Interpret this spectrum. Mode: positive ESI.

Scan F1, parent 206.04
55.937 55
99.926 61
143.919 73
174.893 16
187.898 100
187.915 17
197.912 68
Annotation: Reads as inorganic or metal-containing ion. Retention time: 0.9 min.

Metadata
Species: Mus musculus
Mass spectrometer: ABI Sciex 5600 TripleTOF
Genotype: wild type
Treatment: PCB126
Material: serum
This injection: chromatography: Reversed phase; ACQUITY UPLC BEH C18 (100 x 2.1mm,1.7um)
Project: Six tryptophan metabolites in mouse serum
